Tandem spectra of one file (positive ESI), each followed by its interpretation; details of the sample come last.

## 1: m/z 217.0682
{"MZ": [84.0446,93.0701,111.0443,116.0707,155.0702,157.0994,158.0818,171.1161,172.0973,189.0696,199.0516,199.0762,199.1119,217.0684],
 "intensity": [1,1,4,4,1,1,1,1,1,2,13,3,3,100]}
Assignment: By mass alone: 93.0701 C7H9+, 84.0446 C4H6NO+. Retention time: 0.9 min.

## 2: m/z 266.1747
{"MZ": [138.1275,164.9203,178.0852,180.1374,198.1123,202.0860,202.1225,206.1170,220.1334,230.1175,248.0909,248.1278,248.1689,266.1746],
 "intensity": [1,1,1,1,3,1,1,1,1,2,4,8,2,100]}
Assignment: By mass alone: 138.1275 C9H16N+. Retention time: 0.7 min.

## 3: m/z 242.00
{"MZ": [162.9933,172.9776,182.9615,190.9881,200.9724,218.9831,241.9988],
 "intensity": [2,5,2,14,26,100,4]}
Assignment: Likely inorganic or metal-containing ion. Retention time: 0.6 min.

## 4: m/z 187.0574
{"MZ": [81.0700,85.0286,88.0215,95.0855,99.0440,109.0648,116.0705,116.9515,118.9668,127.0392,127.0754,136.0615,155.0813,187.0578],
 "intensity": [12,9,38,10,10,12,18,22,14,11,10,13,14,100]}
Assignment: By mass alone: 136.0615 C5H6N5+. Retention time: 0.9 min.

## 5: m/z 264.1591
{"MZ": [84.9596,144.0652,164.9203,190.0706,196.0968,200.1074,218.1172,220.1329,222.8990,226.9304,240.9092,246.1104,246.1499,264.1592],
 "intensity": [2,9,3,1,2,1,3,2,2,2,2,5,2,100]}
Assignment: By mass alone: 144.0652 C6H10NO3+. Retention time: 0.8 min.

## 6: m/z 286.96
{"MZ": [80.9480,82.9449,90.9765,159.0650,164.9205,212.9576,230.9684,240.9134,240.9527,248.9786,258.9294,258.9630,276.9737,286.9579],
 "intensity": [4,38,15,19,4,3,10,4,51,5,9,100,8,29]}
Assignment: Likely inorganic or metal-containing ion. Retention time: 0.6 min.

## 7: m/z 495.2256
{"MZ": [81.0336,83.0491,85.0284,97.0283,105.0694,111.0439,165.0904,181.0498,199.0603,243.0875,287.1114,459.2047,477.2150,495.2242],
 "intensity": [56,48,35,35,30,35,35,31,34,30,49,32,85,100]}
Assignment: By mass alone: 111.0439 C6H7O2+, 105.0694 C8H9+, 97.0283 C5H5O2+, 85.0284 C4H5O2+, 83.0491 C5H7O+, 81.0336 C5H5O+. Retention time: 0.9 min.

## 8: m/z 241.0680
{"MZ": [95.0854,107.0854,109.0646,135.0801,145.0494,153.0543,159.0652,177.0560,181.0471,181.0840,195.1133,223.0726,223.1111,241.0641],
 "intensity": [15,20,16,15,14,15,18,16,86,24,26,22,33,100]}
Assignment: By mass alone: 159.0652 C7H11O4+, 145.0494 C6H9O4+, 109.0646 C7H9O+. Retention time: 0.9 min.

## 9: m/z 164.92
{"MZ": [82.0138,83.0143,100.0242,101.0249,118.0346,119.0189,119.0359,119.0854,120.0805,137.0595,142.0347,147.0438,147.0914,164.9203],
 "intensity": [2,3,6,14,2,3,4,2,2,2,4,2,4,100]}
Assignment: No confident match or formula. Retention time: 0.6 min.

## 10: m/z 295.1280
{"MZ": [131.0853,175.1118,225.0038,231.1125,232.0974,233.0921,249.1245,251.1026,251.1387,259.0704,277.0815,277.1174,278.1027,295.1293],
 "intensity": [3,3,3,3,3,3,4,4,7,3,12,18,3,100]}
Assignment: By mass alone: 131.0853 C10H11+. Retention time: 0.9 min.

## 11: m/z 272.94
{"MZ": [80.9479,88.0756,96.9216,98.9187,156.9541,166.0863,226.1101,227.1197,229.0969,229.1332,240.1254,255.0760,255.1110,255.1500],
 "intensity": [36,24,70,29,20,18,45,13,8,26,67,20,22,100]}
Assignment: Likely inorganic or metal-containing ion. A better scan would help confirm this. Retention time: 0.6 min.

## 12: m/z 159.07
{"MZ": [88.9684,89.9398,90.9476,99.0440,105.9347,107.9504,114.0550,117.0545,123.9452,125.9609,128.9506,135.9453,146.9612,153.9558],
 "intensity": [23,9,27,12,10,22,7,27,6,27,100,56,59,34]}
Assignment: Not annotated. Retention time: 0.5 min.

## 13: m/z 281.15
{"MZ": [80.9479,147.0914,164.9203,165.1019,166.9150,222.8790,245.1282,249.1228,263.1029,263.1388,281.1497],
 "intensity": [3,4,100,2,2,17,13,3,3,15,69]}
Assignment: Not annotated. Retention time: 0.7 min.

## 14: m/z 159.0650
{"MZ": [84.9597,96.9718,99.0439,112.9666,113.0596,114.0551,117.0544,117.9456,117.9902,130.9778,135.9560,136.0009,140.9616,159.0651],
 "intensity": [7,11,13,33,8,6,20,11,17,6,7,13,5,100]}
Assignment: By mass alone: 117.0544 C5H9O3+, 114.0551 C5H8NO2+, 113.0596 C6H9O2+, 99.0439 C5H7O2+. Retention time: 0.8 min.

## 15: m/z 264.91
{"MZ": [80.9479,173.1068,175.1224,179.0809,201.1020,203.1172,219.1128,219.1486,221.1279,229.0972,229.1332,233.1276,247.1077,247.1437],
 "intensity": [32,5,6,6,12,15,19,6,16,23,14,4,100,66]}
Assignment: Likely inorganic or metal-containing ion. A better scan would help confirm this. Retention time: 0.6 min.

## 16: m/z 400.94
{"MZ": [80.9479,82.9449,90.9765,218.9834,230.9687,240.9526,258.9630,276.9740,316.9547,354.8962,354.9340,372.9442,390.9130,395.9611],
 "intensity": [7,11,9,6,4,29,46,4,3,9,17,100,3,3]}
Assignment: Likely inorganic or metal-containing ion. Retention time: 0.6 min.

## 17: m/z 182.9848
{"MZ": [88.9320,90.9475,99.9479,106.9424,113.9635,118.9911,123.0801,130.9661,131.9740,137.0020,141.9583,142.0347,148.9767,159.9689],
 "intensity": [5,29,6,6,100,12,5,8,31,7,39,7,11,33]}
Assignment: Likely inorganic or metal-containing ion. Retention time: 0.5 min.

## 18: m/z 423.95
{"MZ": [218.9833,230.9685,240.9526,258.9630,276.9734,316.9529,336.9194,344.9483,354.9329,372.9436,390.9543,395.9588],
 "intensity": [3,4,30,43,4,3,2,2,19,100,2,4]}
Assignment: Likely inorganic or metal-containing ion. Retention time: 0.6 min.

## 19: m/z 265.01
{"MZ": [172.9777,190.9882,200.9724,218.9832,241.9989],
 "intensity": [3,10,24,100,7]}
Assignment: Likely inorganic or metal-containing ion. Retention time: 0.6 min.

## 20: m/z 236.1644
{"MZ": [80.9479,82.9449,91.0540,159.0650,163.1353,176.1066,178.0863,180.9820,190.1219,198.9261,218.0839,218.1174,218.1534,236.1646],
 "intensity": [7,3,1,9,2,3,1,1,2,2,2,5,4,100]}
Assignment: By mass alone: 91.0540 C7H7+. Retention time: 0.7 min.

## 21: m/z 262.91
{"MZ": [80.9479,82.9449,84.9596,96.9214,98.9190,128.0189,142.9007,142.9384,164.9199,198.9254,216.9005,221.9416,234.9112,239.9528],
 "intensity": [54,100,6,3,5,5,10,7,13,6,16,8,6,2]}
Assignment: Likely inorganic or metal-containing ion. Retention time: 0.6 min.

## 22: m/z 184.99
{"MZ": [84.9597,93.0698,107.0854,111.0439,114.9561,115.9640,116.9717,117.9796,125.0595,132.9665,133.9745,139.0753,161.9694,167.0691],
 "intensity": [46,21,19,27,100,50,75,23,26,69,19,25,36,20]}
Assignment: Likely inorganic or metal-containing ion. Retention time: 0.9 min.

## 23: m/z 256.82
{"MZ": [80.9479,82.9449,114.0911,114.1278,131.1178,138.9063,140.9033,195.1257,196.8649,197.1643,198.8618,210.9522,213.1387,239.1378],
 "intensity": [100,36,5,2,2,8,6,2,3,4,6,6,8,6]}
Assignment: Likely inorganic or metal-containing ion. Retention time: 0.6 min.

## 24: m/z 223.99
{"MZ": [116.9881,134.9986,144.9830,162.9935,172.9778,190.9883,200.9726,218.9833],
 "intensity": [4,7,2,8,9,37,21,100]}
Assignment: Likely metal adduct ion. Retention time: 0.6 min.

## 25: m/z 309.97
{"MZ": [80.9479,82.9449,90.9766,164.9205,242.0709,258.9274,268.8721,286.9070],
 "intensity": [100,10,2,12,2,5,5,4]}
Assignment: Likely inorganic or metal-containing ion. Retention time: 0.6 min.

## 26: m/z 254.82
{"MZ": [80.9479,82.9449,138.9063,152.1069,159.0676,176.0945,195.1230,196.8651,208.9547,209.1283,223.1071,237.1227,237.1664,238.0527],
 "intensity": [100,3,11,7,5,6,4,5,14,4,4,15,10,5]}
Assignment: Likely inorganic or metal-containing ion. Retention time: 0.6 min.

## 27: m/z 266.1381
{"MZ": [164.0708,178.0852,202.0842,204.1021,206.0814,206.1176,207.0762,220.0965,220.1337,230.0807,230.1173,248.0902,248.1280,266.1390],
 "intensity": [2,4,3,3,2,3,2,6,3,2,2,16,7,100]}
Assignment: Probably not a sample metabolite as such: calcium adduct ion, CaC11H25NO2Na+. Retention time: 0.9 min.

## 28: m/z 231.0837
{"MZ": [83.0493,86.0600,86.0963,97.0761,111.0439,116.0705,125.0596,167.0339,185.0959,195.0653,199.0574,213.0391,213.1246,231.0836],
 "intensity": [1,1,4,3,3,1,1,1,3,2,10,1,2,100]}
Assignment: By mass alone: 97.0761 C5H9N2+, 86.0600 C4H8NO+. Retention time: 0.9 min.

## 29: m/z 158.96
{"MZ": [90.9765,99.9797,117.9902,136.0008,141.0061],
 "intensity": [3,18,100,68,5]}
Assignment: Likely inorganic or metal-containing ion. A better scan would help confirm this. Retention time: 0.6 min.
